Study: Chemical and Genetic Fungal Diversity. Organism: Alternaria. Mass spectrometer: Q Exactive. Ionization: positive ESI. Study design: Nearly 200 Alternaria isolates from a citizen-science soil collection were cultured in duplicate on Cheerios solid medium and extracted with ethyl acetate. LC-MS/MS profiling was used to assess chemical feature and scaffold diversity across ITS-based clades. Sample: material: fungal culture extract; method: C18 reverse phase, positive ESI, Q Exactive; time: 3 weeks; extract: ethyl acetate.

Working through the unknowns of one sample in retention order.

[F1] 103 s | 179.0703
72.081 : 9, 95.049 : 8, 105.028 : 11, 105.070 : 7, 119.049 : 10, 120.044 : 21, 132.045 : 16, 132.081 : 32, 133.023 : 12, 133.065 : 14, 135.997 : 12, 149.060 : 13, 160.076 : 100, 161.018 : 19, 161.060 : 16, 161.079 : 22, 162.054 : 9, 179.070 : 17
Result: Ion formula C10H11O3+; adduct and structure open. A better scan would help confirm this.

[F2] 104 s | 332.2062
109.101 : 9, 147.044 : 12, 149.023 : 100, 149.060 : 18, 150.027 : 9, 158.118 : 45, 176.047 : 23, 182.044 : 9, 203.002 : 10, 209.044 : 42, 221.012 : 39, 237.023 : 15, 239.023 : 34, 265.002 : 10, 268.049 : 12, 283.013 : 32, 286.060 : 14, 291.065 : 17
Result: Reads as metal adduct ion. (p = 0.53)

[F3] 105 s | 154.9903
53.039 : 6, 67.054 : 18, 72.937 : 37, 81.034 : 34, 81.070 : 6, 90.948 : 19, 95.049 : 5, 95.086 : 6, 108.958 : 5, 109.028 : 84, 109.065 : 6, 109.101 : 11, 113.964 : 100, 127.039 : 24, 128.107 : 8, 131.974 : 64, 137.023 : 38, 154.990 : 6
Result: Likely iron adduct ion: FeC4H7N2O+. (p = 0.93)

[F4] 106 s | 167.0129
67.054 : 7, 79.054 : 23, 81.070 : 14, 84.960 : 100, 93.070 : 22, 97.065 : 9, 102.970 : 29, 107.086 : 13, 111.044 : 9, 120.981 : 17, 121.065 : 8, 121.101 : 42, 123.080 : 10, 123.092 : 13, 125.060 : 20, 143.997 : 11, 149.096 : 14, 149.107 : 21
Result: Likely calcium adduct ion: CaC5H7N2O2+. A better scan would help confirm this. (p = 0.87)

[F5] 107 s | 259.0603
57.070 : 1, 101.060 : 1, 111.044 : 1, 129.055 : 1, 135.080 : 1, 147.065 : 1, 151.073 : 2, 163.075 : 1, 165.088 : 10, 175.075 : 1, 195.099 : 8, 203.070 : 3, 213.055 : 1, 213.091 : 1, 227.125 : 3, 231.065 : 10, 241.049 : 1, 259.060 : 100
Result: Ion formula C14H11O5+; adduct and structure open. A better scan would help confirm this.

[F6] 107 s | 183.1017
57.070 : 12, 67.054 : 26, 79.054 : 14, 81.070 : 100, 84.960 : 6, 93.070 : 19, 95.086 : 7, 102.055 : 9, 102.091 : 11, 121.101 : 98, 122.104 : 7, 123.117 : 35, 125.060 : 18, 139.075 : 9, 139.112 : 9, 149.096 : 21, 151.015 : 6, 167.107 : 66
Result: Likely formula C10H14O3 ([M+H]+, ion C10H15O3+). (p = 0.82).
Fragment ions: 139.112 C9H15O+ (loss of CO2) | 139.075 C8H11O2+ (loss of C2H4O) | 125.060 C7H9O2+ (loss of C3H6O) | 121.101 C9H13+ (loss of CH2O3) | 95.086 C7H11+ (loss of C3H4O3) | 93.070 C7H9+ (loss of C3H6O3) | 81.070 C6H9+ | 79.054 C6H7+ | 67.054 C5H7+ | 57.070 C4H9+

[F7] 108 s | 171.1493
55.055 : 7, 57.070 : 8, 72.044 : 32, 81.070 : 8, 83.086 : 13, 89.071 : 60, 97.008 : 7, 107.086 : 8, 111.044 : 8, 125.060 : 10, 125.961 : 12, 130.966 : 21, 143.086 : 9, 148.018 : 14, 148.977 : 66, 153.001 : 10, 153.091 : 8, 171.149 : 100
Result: Best ion formula, uncertain: C9H19N2O+.

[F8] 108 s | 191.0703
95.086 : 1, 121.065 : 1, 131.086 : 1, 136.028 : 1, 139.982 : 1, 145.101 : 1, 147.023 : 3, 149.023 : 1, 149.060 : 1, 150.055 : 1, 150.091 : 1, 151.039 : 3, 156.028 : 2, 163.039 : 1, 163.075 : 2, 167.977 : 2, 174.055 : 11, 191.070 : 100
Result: Best ion formula, uncertain: C11H11O3+. A better scan would help confirm this.

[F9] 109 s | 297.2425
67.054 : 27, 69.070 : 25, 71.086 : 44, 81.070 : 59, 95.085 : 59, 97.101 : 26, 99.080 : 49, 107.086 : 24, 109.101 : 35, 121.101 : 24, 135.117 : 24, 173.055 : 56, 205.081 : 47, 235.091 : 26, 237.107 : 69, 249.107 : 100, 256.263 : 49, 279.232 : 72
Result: Ion formula C18H33O3+; adduct and structure open. (p = 1.00).
Fragment ions: 279.232 C18H31O2+ (loss of H2O) | 135.117 C10H15+ | 121.101 C9H13+ | 109.101 C8H13+ | 107.086 C8H11+ | 99.080 C6H11O+ | 97.101 C7H13+ | 95.085 C7H11+ | 81.070 C6H9+ | 71.086 C5H11+ | 69.070 C5H9+ | 67.054 C5H7+

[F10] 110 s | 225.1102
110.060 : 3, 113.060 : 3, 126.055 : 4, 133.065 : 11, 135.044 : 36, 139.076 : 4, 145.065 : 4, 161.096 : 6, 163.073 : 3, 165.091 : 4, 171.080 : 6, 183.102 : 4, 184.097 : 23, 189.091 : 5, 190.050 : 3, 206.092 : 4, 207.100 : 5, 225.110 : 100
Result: Best ion formula, uncertain: C10H18NaO4+. A better scan would help confirm this.

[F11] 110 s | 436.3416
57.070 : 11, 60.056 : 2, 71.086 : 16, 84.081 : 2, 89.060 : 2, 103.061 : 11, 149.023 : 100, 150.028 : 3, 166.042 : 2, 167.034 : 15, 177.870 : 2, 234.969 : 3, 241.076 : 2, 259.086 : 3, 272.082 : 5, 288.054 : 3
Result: Likely formula C26H42O4 ([M+NH4]+, ion C26H46NO4+). Likely class: Benzene and substituted derivatives. (p = 0.81).
Fragment ions: 167.034 C8H7O4+ | 149.023 C8H5O3+ | 71.086 C5H11+ | 57.070 C4H9+
Structure candidates for C26H42O4 [M+NH4]+, most likely first: Dinonyl phthalate, CCCCCCCCCOC(=O)c1ccccc1C(=O)OCCCCCCCCC: 13% | Di(2,6-dimethyl-4-heptyl) phthalate, CC(C)CC(CC(C)C)OC(=O)c1ccccc1C(=O)OC(CC(C)C)CC(C)C: 4% | none of these: 83%

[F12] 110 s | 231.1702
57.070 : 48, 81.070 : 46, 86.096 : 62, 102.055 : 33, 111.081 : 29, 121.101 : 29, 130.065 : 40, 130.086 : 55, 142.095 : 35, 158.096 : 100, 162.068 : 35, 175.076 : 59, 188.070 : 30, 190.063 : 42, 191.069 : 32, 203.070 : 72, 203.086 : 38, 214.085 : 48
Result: Best ion formula, uncertain: C11H23N2O3+. A better scan would help confirm this.

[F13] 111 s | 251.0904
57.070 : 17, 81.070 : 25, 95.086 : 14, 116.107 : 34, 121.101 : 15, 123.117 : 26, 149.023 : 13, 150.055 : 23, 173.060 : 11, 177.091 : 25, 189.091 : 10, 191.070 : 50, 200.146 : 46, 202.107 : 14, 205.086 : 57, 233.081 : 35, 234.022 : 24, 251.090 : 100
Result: Neutral losses: H2O to 233.081, CH2O2 to 205.086, C2H4O2 to 191.070, C2H2O3 to 177.091. Small ions: 123.117 C9H15+, 121.101 C9H13+, 116.107 C6H14NO+, 95.086 C7H11+, 81.070 C6H9+, 57.070 C4H9+. Formula: undetermined. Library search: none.

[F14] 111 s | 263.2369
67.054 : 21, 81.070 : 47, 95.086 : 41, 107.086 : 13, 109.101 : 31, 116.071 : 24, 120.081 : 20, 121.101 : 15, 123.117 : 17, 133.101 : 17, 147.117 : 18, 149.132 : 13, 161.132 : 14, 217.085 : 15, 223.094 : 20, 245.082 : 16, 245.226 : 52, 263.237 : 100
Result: Neutral losses: H2O to 245.226. Small ions: 161.132 C12H17+, 149.132 C11H17+, 147.117 C11H15+, 133.101 C10H13+, 123.117 C9H15+, 121.101 C9H13+, 109.101 C8H13+, 107.086 C8H11+, 95.086 C7H11+, 81.070 C6H9+, 67.054 C5H7+. Formula: undetermined. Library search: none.

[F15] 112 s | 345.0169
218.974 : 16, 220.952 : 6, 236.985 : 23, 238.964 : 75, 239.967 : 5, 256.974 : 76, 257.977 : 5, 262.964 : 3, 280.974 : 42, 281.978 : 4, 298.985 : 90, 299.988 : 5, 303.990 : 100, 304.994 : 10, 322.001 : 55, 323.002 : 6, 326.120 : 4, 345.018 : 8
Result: Reads as inorganic or metal-containing ion. (p = 0.80)
